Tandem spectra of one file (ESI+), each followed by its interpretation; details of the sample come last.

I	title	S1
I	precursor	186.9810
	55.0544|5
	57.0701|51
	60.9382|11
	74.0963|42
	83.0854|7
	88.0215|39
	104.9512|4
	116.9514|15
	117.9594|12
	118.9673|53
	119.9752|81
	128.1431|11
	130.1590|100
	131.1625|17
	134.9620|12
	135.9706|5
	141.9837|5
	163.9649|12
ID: Reads as inorganic or metal-containing ion. A better scan would help confirm this. Confidence 0.78. RT = 6.7 min

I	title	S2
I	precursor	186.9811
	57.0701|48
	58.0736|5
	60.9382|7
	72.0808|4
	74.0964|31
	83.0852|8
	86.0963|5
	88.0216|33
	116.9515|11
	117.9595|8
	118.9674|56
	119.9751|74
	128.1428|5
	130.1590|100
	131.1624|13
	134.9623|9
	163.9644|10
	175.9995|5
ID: Reads as inorganic or metal-containing ion. A better scan would help confirm this. Confidence 0.78. RT = 6.5 min

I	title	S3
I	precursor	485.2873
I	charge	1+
	57.0339|3
	57.0701|29 "C4H9+"
	69.0698|3
	71.0854|19 "C5H11+"
	81.0696|5 "C6H9+"
	83.0855|6 "C6H11+"
	85.1009|7 "C6H13+"
	95.0858|10 "C7H11+"
	97.9138|3
	98.9841|19 "H4O4P+"
	109.1012|6 "C8H13+"
	155.0102|10 "C3H8O5P+"
	160.0036|3
	313.2734|100 "C19H37O3+ (loss of C3H9O6P)"
	449.2656|11 "C22H42O7P+ (loss of 2 H2O)"
ID: Tentatively the lipid LPG 16:0 (C22H45O9P, [M+H]+). Confidence 0.67. RT = 6.8 min

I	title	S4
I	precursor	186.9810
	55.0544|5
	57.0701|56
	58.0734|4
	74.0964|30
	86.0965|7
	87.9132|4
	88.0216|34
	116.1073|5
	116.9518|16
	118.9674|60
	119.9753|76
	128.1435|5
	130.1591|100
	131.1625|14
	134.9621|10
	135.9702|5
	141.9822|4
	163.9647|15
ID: Reads as inorganic or metal-containing ion. A better scan would help confirm this. Confidence 0.78. RT = 6.9 min

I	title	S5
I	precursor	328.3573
	55.0544|7 "C4H7+"
	60.0809|17 "C3H10N+"
	69.0699|5 "C5H9+"
	83.0849|2 "C6H11+"
	98.9843|14
	99.0439|6
	141.1865|2
	328.3568|100 "C21H46NO+ (precursor)"
ID: C21H46NO+; most likely C21H46NO as [M]+. No structure assigned. Confidence 0.84. RT = 6.5 min

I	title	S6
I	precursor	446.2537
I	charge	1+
	69.0337|11 "C4H5O+"
	83.0487|3
	86.9601|3
	91.0545|4 "C7H7+"
	107.0855|20 "C8H11+"
	119.0856|100 "C9H11+"
	135.0804|29 "C9H11O+"
	147.0649|4
	161.0099|4
	170.9292|4
	277.2588|4
	281.1384|5 "C15H21O5+ (loss of C10H15NO)"
	284.0543|4
	291.0430|4
	415.2099|7
ID: C25H36NO6+; most likely C25H32O6 as [M+NH4]+. No structure assigned. Confidence 0.88. RT = 6.8 min.
Candidates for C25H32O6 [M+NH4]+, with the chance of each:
  Cc1ccc(C2OC(C(O)CO)C3OC(c4ccc(C)c(C)c4)OC(C)C3O2)cc1C, p=0.13
  Cc1ccc(C2OC3COC(c4ccc(C(C)C)cc4)OC3C(C(O)CO)O2)cc1C, p=0.09
  Cc1ccc(C2OCC3OC(c4ccc(C(C)C)cc4)OC(C(O)CO)C3O2)cc1C, p=0.05
  not listed, p=0.73

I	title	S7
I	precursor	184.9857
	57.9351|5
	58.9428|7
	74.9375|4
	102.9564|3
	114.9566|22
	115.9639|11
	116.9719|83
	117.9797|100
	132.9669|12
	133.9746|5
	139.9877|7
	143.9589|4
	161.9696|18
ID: Reads as inorganic or metal-containing ion. Confidence 0.80. RT = 6.9 min

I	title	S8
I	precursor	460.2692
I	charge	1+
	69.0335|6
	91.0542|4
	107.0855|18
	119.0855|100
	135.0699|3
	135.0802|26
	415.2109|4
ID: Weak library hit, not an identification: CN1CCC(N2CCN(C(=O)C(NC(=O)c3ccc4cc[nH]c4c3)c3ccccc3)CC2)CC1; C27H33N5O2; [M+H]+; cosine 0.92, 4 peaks. Ranked ion formulas (unconfirmed): C26H38NO6+ 0.86. If C26H38NO6+: peaks explained: 415.2109 C24H31O6+, 135.0802 C9H11O+, 119.0855 C9H11+, 107.0855 C8H11+, 91.0542 C7H7+, 69.0335 C4H5O+. RT = 6.6 min

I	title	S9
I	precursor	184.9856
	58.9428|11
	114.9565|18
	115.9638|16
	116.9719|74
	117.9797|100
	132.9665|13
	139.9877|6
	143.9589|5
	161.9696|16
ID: Reads as inorganic or metal-containing ion. Confidence 0.80. RT = 6.6 min

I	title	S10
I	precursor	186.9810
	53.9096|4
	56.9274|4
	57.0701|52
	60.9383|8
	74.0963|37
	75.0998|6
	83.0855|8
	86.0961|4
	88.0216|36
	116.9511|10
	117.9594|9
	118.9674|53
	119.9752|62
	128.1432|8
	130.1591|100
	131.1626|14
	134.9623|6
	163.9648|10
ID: Reads as inorganic or metal-containing ion. A better scan would help confirm this. Confidence 0.78. RT = 6.4 min

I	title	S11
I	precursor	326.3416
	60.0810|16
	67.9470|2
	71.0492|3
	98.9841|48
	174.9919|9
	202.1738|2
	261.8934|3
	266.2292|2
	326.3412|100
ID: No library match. No confident formula. Low-mass fragments fit 71.0492 C4H7O+, 60.0810 C3H10N+. RT = 6.4 min

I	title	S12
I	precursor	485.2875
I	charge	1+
	55.0545|4 "C4H7+"
	57.0337|7 "C3H5O+"
	57.0701|28 "C4H9+"
	67.0546|6 "C5H7+"
	71.0855|20 "C5H11+"
	72.0907|3
	79.9675|3
	81.0696|5 "C6H9+"
	83.0853|5 "C6H11+"
	85.1010|11 "C6H13+"
	95.0856|8 "C7H11+"
	98.9842|23 "H4O4P+"
	109.1011|6 "C8H13+"
	155.0100|15 "C3H8O5P+"
	221.9885|4
	313.2731|100 "C19H37O3+ (loss of C3H9O6P)"
	449.2680|7
ID: Tentatively the lipid LPG 16:0 (C22H45O9P, [M+H]+). Confidence 0.67. RT = 6.9 min

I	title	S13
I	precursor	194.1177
	56.0496|6 "C3H6N+ (loss of C8H10O2)"
	58.0653|23 "C3H8N+ (loss of C8H8O2)"
	64.9182|6
	76.0682|7
	107.0494|13 "C7H7O+ (loss of C4H9NO)"
	129.1561|6
	135.0440|100 "C8H7O2+ (loss of C3H9N)"
	176.0920|12
	187.9415|6
	194.1175|87 "C11H16NO2+ (precursor)"
ID: Tentatively (4-carboxyphenyl)methyl-trimethylazanium, C[N+](C)(C)Cc1ccc(C(=O)O)cc1 (C11H16NO2, [M]+). Confidence 0.56. RT = 6.5 min.
Candidates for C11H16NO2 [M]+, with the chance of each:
  (4-carboxyphenyl)methyl-trimethylazanium, C[N+](C)(C)Cc1ccc(C(=O)O)cc1, p=0.56
  (3-carboxyphenyl)methyl-trimethylazanium, C[N+](C)(C)Cc1cccc(C(=O)O)c1, p=0.06
  not listed, p=0.38

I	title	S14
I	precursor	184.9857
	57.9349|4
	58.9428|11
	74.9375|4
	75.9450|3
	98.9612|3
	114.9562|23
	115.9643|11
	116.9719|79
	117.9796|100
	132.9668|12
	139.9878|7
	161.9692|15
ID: Reads as inorganic or metal-containing ion. Confidence 0.80. RT = 6.5 min

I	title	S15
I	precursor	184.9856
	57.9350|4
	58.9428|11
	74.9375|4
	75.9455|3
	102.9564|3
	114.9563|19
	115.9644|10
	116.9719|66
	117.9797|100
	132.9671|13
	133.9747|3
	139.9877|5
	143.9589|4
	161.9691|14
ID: Reads as inorganic or metal-containing ion. Confidence 0.80. RT = 6.7 min

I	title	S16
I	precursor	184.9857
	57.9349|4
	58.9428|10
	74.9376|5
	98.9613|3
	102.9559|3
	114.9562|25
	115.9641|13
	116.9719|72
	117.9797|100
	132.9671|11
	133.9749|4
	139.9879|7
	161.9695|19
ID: Reads as inorganic or metal-containing ion. Confidence 0.80. RT = 6.8 min

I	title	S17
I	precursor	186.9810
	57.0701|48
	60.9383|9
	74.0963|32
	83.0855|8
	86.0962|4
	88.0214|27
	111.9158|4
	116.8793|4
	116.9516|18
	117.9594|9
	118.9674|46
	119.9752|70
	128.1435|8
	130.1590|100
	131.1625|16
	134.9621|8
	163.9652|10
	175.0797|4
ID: Reads as inorganic or metal-containing ion. A better scan would help confirm this. Confidence 0.78. RT = 6.5 min

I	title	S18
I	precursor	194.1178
	58.0654|25 "C3H8N+ (loss of C8H8O2)"
	82.8777|6
	107.0492|14 "C7H7O+ (loss of C4H9NO)"
	135.0439|100 "C8H7O2+ (loss of C3H9N)"
	176.0914|13
	194.1169|86 "C11H16NO2+ (precursor)"
ID: Tentatively (4-carboxyphenyl)methyl-trimethylazanium, C[N+](C)(C)Cc1ccc(C(=O)O)cc1 (C11H16NO2, [M]+). Confidence 0.57. RT = 6.3 min.
Candidates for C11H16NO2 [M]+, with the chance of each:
  (4-carboxyphenyl)methyl-trimethylazanium, C[N+](C)(C)Cc1ccc(C(=O)O)cc1, p=0.57
  (3-carboxyphenyl)methyl-trimethylazanium, C[N+](C)(C)Cc1cccc(C(=O)O)c1, p=0.06
  not listed, p=0.37

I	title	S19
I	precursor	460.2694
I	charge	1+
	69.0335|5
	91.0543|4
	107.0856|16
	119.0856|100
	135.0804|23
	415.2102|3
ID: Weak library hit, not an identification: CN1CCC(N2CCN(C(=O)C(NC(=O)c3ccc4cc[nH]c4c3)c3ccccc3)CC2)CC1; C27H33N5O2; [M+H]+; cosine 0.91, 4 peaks. Ranked ion formulas (unconfirmed): C26H38NO6+ 0.87. If C26H38NO6+: assigned ions: 135.0804 C9H11O+, 119.0856 C9H11+, 107.0856 C8H11+, 69.0335 C4H5O+. RT = 6.9 min

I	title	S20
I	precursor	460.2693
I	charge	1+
	69.0336|5 "C4H5O+"
	91.0542|3
	107.0855|17 "C8H11+"
	119.0855|100 "C9H11+"
	135.0804|23 "C9H11O+"
	281.1385|4
	415.2107|6 "C24H31O6+ (loss of C2H7N)"
ID: Ion formula probably C26H38NO6+. A better scan would help confirm this. Confidence 0.70. RT = 6.4 min

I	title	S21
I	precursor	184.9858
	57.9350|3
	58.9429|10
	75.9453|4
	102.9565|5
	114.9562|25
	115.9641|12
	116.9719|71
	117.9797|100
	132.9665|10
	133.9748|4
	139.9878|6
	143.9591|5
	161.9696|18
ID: Reads as inorganic or metal-containing ion. Confidence 0.80. RT = 6.6 min

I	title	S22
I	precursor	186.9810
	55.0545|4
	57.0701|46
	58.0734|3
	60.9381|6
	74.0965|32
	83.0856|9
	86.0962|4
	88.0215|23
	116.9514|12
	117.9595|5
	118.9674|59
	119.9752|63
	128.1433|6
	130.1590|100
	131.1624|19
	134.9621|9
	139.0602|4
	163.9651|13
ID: Reads as inorganic or metal-containing ion. A better scan would help confirm this. Confidence 0.78. RT = 6.6 min

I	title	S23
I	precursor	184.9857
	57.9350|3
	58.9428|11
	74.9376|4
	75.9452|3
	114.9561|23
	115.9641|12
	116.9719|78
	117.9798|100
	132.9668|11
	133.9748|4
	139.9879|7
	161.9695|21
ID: Reads as inorganic or metal-containing ion. Confidence 0.80. RT = 6.4 min

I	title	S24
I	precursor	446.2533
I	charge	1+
	69.0336|10 "C4H5O+"
	73.9270|6
	103.0540|7 "C8H7+"
	105.0700|20 "C8H9+"
	107.0855|17 "C8H11+"
	119.0855|100 "C9H11+"
	135.0804|31 "C9H11O+"
	212.8662|6
	279.7552|6
	281.1346|6
	311.0097|7
ID: C25H36NO6+; most likely C25H32O6 as [M+NH4]+. No structure assigned. Confidence 0.86. RT = 6.7 min.
Candidates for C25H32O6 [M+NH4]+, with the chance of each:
  Cc1ccc(C2OC(C(O)CO)C3OC(c4ccc(C)c(C)c4)OC(C)C3O2)cc1C, p=0.13
  Cc1ccc(C2OC3COC(c4ccc(C(C)C)cc4)OC3C(C(O)CO)O2)cc1C, p=0.09
  Cc1ccc(C2OCC3OC(c4ccc(C(C)C)cc4)OC(C(O)CO)C3O2)cc1C, p=0.05
  not listed, p=0.73

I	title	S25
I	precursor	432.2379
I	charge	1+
	50.9301|4
	69.0334|11 "C4H5O+"
	69.9770|4
	83.0956|4
	85.0286|4
	89.0597|6
	93.0699|12 "C7H9+"
	105.0699|100 "C8H9+"
	119.0491|4 "C8H7O+"
	119.0858|13 "C9H11+"
	121.0649|24 "C8H9O+"
	135.0072|4
	288.7288|4
	350.4056|5
ID: Ion formula probably C24H34NO6+. Confidence 0.85. RT = 6.5 min

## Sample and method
Species: Homo sapiens
Instrument: Q Exactive
Treatment: after Trikafta
Clinical group: cystic fibrosis
Data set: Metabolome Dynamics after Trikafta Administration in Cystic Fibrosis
Tags: Cystic fibrosis, TRIKAFTA
MassIVE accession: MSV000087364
